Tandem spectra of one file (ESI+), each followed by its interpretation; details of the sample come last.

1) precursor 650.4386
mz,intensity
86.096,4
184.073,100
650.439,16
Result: A weak lead: PC 25:1;O, C33H65NO9P, [M]+. Confidence 0.69.
Fragment ions: 86.096 C5H12N+; 184.073 C5H15NO4P+; 650.439 precursor

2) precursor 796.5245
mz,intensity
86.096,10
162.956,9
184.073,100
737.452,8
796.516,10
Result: Probably PC 34:2, C42H80NO8P, as [M+K]+. This ion alone may not settle the call. Confidence 0.88.
Fragment ions: 86.096 C5H12N+; 162.956 C2H5KO4P+; 737.452 C39H71KO8P+ loss of C3H9N

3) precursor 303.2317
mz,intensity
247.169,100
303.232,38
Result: Ion C20H31O2+, likely [M+H]+ of C20H30O2; structure open. Confidence 0.77.
Fragment ions: 247.169 C16H23O2+ loss of C4H8; 303.232 precursor

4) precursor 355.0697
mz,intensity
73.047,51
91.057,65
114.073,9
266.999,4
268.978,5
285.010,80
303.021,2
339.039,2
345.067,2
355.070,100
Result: Reads as siloxane background ion. Confidence 0.95.

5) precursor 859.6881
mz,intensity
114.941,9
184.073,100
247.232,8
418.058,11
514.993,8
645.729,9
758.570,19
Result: Ion C48H96N2O8P+, likely [M+NH4]+ of C48H92NO8P; structure open. Class: Glycerophospholipids. Confidence 0.81.
Fragment ions: 184.073 C5H15NO4P+; 645.729 C46H93+; 758.570 C42H81NO8P+ loss of C6H15N

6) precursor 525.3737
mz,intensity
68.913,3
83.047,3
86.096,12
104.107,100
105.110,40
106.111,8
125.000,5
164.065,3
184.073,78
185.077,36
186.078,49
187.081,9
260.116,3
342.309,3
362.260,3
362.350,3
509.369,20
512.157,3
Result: The ion is C26H55NO7P+. Class: Glycerophospholipids. What was isolated is the M+1 isotope of that ion. Confidence 0.98.

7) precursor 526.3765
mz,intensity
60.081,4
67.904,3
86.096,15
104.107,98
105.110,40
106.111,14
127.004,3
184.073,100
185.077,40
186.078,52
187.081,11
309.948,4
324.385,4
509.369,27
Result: Tentative composition C26H55NO7P+. What was isolated is the M+2 isotope of that ion. Confidence 0.82.

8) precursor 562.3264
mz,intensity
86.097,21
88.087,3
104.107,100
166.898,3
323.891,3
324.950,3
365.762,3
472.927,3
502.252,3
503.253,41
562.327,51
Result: A weak lead: LPC 18:0, C26H54NO7P, [M+K]+. Confidence 0.56.
Fragment ions: 86.097 C5H12N+; 104.107 C5H14NO+; 503.253 C23H45KO7P+ loss of C3H9N; 562.327 precursor

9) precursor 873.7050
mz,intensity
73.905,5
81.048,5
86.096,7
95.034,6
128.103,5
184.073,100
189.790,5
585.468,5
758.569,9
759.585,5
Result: Ion C49H98N2O8P+, likely [M+NH4]+ of C49H94NO8P; structure open. Class: Glycerophospholipids. Confidence 0.85.
Fragment ions: 86.096 C5H12N+; 95.034 C2H7O4+; 184.073 C5H15NO4P+; 758.569 C42H81NO8P+ loss of C7H17N

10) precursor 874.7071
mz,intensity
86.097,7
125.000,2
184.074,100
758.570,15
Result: Tentative composition C49H98N2O8P+.

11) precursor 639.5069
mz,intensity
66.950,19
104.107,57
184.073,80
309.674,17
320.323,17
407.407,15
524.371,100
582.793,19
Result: A weak lead: PC O-25:0, C33H68NO7P, [M+NH4]+. Confidence 0.66.
Fragment ions: 104.107 C5H14NO+; 184.073 C5H15NO4P+; 524.371 C26H55NO7P+ loss of C7H17N

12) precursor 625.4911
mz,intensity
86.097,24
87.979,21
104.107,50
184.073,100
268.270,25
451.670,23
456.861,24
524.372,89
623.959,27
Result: Ion C32H70N2O7P+, likely [M+NH4]+ of C32H66NO7P; structure open. Class: Glycerophospholipids. Confidence 0.81.
Fragment ions: 86.097 C5H12N+; 104.107 C5H14NO+; 184.073 C5H15NO4P+; 524.372 C26H55NO7P+ loss of C6H15N

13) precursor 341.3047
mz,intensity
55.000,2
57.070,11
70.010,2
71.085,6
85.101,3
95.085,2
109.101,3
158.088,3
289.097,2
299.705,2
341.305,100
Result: Probably MG 18:0, C21H42O4, as [M+H-H2O]+. Confidence 0.87.
Fragment ions: 57.070 C4H9+; 71.085 C5H11+; 85.101 C6H13+; 95.085 C7H11+; 109.101 C8H13+; 341.305 precursor

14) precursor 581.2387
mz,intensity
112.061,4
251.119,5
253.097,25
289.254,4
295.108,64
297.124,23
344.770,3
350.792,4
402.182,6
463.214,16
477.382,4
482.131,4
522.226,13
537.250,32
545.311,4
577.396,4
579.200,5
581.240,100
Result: Losses from the precursor: CO2 to 537.250. Ranked ion formulas (unconfirmed): C33H33N4O6+ (score 0.10, explains 67%).

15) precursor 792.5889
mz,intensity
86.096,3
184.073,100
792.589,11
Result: Probably PC O-38:6, C46H82NO7P, as [M+H]+. Confidence 0.87.
Fragment ions: 184.073 C5H15NO4P+; 792.589 precursor

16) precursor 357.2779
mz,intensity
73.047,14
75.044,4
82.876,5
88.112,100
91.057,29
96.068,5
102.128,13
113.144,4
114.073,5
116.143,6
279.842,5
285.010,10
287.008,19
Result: Small ions: 116.143 C7H18N+, 102.128 C6H16N+, 88.112 C5H14N+.
